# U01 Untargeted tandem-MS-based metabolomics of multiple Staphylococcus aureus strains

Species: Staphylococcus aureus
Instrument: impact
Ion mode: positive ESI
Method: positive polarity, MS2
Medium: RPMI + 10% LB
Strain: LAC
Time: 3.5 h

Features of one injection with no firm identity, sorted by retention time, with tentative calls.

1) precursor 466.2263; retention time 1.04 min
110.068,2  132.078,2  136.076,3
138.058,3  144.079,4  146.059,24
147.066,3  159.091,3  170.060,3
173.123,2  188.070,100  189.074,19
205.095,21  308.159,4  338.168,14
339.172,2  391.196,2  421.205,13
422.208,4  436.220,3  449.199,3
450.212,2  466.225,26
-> Likely formula C19H33N5O7 ([M+Na]+, ion C19H33N5NaO7+). A better scan would help confirm this. (p = 0.73).
Peaks: m/z 146.059 C9H8NO+; m/z 188.070 C11H10NO2+; m/z 205.095 C11H13N2O2+; m/z 421.205 C18H30N4NaO6+ (loss of CH3NO); m/z 466.225 C19H33N5NaO7+ (precursor)

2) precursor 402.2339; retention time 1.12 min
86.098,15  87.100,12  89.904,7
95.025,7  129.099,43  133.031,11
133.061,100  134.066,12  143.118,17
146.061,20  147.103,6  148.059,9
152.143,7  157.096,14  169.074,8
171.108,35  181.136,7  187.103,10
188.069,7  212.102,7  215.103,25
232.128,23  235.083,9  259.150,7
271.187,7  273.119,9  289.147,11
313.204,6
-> Ion formula probably C17H32N5O6+. (p = 0.58).
Peaks: m/z 133.061 C4H9N2O3+; m/z 152.143 C10H18N+; m/z 157.096 C7H13N2O2+; m/z 169.074 C11H9N2+; m/z 188.069 C11H10NO2+; m/z 212.102 C9H14N3O3+; m/z 232.128 C9H18N3O4+; m/z 289.147 C11H21N4O5+; m/z 313.204 C11H29N4O6+ (loss of C6H3N)

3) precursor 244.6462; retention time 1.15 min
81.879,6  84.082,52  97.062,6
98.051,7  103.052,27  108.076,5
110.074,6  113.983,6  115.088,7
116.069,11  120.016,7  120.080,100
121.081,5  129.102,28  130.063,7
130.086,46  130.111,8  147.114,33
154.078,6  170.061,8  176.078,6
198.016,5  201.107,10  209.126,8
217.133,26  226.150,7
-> No annotation.

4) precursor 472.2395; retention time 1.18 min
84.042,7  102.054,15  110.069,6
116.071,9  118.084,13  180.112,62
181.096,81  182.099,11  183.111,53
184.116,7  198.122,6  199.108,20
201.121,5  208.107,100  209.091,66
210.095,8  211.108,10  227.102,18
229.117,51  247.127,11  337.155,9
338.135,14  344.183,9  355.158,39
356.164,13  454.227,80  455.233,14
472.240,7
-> Ion formula probably C20H34N5O8+. (p = 0.72).
Candidates for C20H33N5O8 [M+H]+, with the chance of each: CC(C)C(NC(=O)C(CCC(=O)O)NC(=O)C1CCCN1C(=O)C(N)CCC(N)=O)C(=O)O (in silico) 0.13; CC(C)C(NC(=O)C(CCC(=O)O)NC(=O)C(CCC(N)=O)NC(=O)C1CCCN1)C(=O)O (in silico) 0.03; none of these 0.84
Peaks: m/z 102.054 C4H8NO2+; m/z 116.071 C5H10NO2+; m/z 180.112 C9H14N3O+; m/z 181.096 C9H13N2O2+; m/z 183.111 C9H15N2O2+; m/z 198.122 C9H16N3O2+; m/z 199.108 C9H15N2O3+; m/z 201.121 C9H17N2O3+; m/z 208.107 C10H14N3O2+; m/z 209.091 C10H13N2O3+; m/z 211.108 C10H15N2O3+; m/z 227.102 C10H15N2O4+; m/z 229.117 C10H17N2O4+; m/z 247.127 C10H19N2O5+; m/z 355.158 C15H23N4O6+; m/z 454.227 C20H32N5O7+ (loss of H2O); m/z 472.240 C20H34N5O8+ (precursor)

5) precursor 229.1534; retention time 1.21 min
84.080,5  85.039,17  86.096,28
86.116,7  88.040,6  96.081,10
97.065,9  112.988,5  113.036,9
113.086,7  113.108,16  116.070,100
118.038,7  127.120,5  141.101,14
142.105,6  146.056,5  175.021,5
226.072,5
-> Ion formula probably C11H21N2O3+. Likely class: Carboxylic acids and derivatives. Possibly formed in the source. (p = 0.82).
Peaks: m/z 84.080 C5H10N+; m/z 85.039 C3H5N2O+; m/z 86.096 C5H12N+; m/z 96.081 C6H10N+; m/z 97.065 C6H9O+; m/z 116.070 C5H10NO2+; m/z 141.101 C7H13N2O+ (loss of C4H8O2)

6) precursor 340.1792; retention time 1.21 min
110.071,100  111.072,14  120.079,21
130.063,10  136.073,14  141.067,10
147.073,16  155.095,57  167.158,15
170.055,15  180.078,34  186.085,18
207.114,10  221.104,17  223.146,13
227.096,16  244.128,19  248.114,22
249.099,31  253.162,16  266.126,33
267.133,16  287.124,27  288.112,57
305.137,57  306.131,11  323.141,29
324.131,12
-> Likely metal adduct ion. (p = 0.62)

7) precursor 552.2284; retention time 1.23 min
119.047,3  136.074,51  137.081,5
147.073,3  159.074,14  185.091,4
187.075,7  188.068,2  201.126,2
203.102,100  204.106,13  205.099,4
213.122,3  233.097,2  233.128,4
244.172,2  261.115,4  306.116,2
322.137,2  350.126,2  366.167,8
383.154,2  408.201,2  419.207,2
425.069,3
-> [M+H]+ of C24H33N5O10; a weak lead is CC(NC(=O)C(N)CC(=O)O)C(=O)NC(Cc1ccc(O)cc1)C(=O)N1CCCC1C(=O)NC(CO)C(=O)O or something close to it. (p = 0.53).
Candidates for C24H33N5O10 [M+H]+, with the chance of each: CC(NC(=O)C(N)CC(=O)O)C(=O)NC(Cc1ccc(O)cc1)C(=O)N1CCCC1C(=O)NC(CO)C(=O)O 0.53; none of these 0.47
Peaks: m/z 136.074 C8H10NO+; m/z 185.091 C8H13N2O3+; m/z 187.075 C12H11O2+; m/z 203.102 C8H15N2O4+; m/z 233.128 C13H17N2O2+; m/z 366.167 C22H24NO4+

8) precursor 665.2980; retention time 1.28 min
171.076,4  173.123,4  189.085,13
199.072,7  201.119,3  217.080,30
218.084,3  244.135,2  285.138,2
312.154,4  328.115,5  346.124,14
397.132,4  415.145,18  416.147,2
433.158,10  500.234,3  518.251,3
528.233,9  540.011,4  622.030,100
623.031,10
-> Likely formula C26H44N6O14 ([M+H]+, ion C26H45N6O14+). Much of the strong signal is not assigned to this ion.

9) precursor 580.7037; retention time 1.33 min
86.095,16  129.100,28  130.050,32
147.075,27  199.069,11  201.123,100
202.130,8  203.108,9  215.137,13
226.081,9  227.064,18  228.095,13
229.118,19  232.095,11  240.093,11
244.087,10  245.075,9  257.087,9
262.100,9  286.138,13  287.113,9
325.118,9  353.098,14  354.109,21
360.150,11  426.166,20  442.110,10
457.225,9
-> Small ions: 86.095 C5H12N+.

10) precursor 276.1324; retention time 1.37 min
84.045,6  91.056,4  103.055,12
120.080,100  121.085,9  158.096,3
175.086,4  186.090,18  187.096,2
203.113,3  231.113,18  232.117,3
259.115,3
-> [M+H]+ of C14H17N3O3; a weak lead is Cyclo(S-Phe-S-Gln), NC(=O)CCC1NC(=O)C(Cc2ccccc2)NC1=O or something close to it. (p = 0.66).
Candidates for C14H17N3O3 [M+H]+, with the chance of each: Cyclo(S-Phe-S-Gln), NC(=O)CCC1NC(=O)C(Cc2ccccc2)NC1=O 0.66; none of these 0.34
Peaks: m/z 84.045 C4H6NO+; m/z 120.080 C8H10N+; m/z 175.086 C10H11N2O+; m/z 186.090 C12H12NO+ (loss of C2H6N2O2); m/z 231.113 C13H15N2O2+ (loss of CH3NO)

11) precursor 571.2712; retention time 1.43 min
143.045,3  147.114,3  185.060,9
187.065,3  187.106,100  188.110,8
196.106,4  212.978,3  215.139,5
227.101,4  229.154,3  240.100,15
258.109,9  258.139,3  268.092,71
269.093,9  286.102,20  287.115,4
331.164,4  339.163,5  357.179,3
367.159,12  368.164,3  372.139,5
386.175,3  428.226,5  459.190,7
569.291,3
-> Likely formula C24H38N6O10 ([M+H]+, ion C24H39N6O10+). (p = 0.79).
Peaks: m/z 185.060 C12H9O2+; m/z 187.106 C8H15N2O3+; m/z 240.100 C15H14NO2+; m/z 268.092 C11H14N3O5+; m/z 286.102 C11H16N3O6+; m/z 287.115 C19H15N2O+; m/z 372.139 C15H22N3O8+

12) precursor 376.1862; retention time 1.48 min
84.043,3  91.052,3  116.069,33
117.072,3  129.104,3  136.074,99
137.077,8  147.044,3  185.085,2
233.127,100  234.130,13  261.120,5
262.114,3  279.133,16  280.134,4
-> [M+H]+ of C19H25N3O5; a weak lead is Pro-Tyr-Pro, O=C(NC(Cc1ccc(O)cc1)C(=O)N1CCCC1C(=O)O)C1CCCN1 or something close to it. (p = 0.64).
Candidates for C19H25N3O5 [M+H]+, with the chance of each: Pro-Tyr-Pro, O=C(NC(Cc1ccc(O)cc1)C(=O)N1CCCC1C(=O)O)C1CCCN1 0.64; Tyr-Pro-Pro, NC(Cc1ccc(O)cc1)C(=O)N1CCCC1C(=O)N1CCCC1C(=O)O 0.08; none of these 0.28
Peaks: m/z 116.069 C5H10NO2+; m/z 136.074 C8H10NO+; m/z 233.127 C13H17N2O2+; m/z 261.120 C14H17N2O3+; m/z 279.133 C14H19N2O4+ (loss of C5H7NO)

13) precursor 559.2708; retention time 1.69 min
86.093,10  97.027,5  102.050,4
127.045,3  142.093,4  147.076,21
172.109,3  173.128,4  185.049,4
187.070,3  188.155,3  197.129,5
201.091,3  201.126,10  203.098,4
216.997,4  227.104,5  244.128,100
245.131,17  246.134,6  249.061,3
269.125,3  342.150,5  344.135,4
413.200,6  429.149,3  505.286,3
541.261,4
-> Likely formula C23H38N6O10 ([M+H]+, ion C23H39N6O10+). A better scan would help confirm this. (p = 0.90).
Peaks: m/z 97.027 C5H5O2+; m/z 147.076 C5H11N2O3+; m/z 201.126 C14H17O+; m/z 244.128 C10H18N3O4+

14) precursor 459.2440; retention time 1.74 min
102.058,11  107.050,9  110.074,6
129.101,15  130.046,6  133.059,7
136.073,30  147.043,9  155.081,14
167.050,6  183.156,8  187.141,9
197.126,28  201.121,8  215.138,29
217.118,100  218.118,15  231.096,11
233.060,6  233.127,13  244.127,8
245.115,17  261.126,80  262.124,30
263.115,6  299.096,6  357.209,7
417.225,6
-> Likely formula C20H34N4O8 ([M+H]+, ion C20H35N4O8+). A better scan would help confirm this. (p = 0.91).
Candidates for C20H34N4O8 [M+H]+, with the chance of each: CCC(C)C(NC(=O)C(N)CCC(=O)O)C(=O)N1CCCC1C(=O)NC(C(=O)O)C(C)O (in silico) 0.08; CC(C)CC(NC(=O)C(N)CCC(=O)O)C(=O)N1CCCC1C(=O)NC(C(=O)O)C(C)O (in silico) 0.05; none of these 0.87
Peaks: m/z 129.101 C6H13N2O+; m/z 133.059 C4H9N2O3+; m/z 147.043 C9H7O2+; m/z 155.081 C7H11N2O2+; m/z 197.126 C10H17N2O2+; m/z 201.121 C9H17N2O3+; m/z 215.138 C10H19N2O3+; m/z 217.118 C9H17N2O4+; m/z 231.096 C9H15N2O5+; m/z 233.127 C13H17N2O2+; m/z 244.127 C10H18N3O4+; m/z 245.115 C15H17O3+; m/z 299.096 C11H15N4O6+; m/z 357.209 C16H29N4O5+

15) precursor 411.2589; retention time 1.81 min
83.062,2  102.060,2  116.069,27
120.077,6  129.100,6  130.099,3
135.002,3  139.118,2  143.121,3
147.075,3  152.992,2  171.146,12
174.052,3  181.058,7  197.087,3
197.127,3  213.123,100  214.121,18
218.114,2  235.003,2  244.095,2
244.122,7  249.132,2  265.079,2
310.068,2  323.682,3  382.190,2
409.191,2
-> [M+H]+ of C20H34N4O5; probably CC(C)C(N)C(=O)NC(C(=O)N1CCCC1C(=O)N1CCCC1C(=O)O)C(C)C or a near isomer. (p = 0.74).
Candidates for C20H34N4O5 [M+H]+, with the chance of each: CC(C)C(N)C(=O)NC(C(=O)N1CCCC1C(=O)N1CCCC1C(=O)O)C(C)C 0.74; none of these 0.26
Peaks: m/z 116.069 C5H10NO2+; m/z 129.100 C6H13N2O+; m/z 213.123 C10H17N2O3+; m/z 214.121 C14H16NO+

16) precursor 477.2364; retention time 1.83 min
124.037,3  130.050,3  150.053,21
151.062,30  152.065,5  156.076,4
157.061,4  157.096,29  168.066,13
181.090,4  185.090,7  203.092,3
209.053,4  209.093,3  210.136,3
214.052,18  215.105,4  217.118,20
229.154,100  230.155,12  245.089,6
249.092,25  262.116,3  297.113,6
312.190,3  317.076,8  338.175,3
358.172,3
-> Likely formula C20H36N4O7S ([M+H]+, ion C20H37N4O7S+). (p = 0.87).
Candidates for C20H36N4O7S [M+H]+, with the chance of each: CCC(C)C(NC(=O)C1CCCN1C(=O)C(CCS(C)=O)NC(=O)C(N)C(C)O)C(=O)O (in silico) 0.08; CC(C)CC(NC(=O)C1CCCN1C(=O)C(CCS(C)=O)NC(=O)C(N)C(C)O)C(=O)O (in silico) 0.03; none of these 0.89
Peaks: m/z 150.053 C8H8NO2+; m/z 157.096 C7H13N2O2+; m/z 168.066 C8H10NO3+; m/z 185.090 C8H13N2O3+; m/z 214.052 C9H12NO3S+; m/z 217.118 C9H17N2O4+; m/z 229.154 C11H21N2O3+; m/z 249.092 C14H17O2S+; m/z 297.113 C15H21O4S+; m/z 317.076 C12H17N2O6S+

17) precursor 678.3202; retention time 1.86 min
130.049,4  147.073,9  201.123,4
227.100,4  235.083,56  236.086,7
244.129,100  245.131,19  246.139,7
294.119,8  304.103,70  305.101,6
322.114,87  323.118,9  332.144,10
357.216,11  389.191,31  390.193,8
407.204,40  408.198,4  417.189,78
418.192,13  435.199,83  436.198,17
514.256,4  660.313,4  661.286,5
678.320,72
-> Ion formula probably C29H44N9O10+. (p = 0.61).
Peaks: m/z 661.286 C29H41N8O10+ (loss of NH3); m/z 678.320 C29H44N9O10+ (precursor)

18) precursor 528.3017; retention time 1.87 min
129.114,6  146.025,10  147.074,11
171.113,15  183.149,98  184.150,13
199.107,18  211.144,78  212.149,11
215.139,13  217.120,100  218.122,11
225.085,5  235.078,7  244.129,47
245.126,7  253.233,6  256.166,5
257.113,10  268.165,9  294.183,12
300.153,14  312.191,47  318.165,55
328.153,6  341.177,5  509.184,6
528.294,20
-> Likely formula C24H41N5O8 ([M+H]+, ion C24H42N5O8+). (p = 0.90).
Peaks: m/z 171.113 C8H15N2O2+; m/z 183.149 C10H19N2O+; m/z 199.107 C9H15N2O3+; m/z 211.144 C11H19N2O2+; m/z 215.139 C10H19N2O3+; m/z 217.120 C14H17O2+; m/z 225.085 C10H13N2O4+; m/z 245.126 C14H17N2O2+; m/z 300.153 C13H22N3O5+; m/z 312.191 C15H26N3O4+; m/z 318.165 C13H24N3O6+; m/z 528.294 C24H42N5O8+ (precursor)

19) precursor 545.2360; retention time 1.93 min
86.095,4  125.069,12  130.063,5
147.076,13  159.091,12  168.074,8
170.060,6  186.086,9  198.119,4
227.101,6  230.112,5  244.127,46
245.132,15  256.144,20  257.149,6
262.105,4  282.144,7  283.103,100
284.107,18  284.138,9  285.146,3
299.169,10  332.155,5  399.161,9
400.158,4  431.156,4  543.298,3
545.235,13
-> Likely formula C25H32N6O8 ([M+H]+, ion C25H33N6O8+). A better scan would help confirm this. (p = 0.92).
Candidates for C25H32N6O8 [M+H]+, with the chance of each: NC(=O)CCC(NC(=O)C(CC(=O)O)NC(=O)C(Cc1c[nH]c2ccccc12)NC(=O)C1CCCN1)C(=O)O (in silico) 0.18; none of these 0.82
Peaks: m/z 125.069 C6H9N2O+; m/z 130.063 C9H8N+; m/z 147.076 C5H11N2O3+; m/z 159.091 C10H11N2+; m/z 170.060 C11H8NO+; m/z 186.086 C7H12N3O3+; m/z 230.112 C9H16N3O4+; m/z 244.127 C10H18N3O4+; m/z 256.144 C15H18N3O+; m/z 282.144 C13H20N3O4+; m/z 284.138 C16H18N3O2+; m/z 332.155 C12H22N5O6+; m/z 400.158 C19H22N5O5+; m/z 545.235 C25H33N6O8+ (precursor)
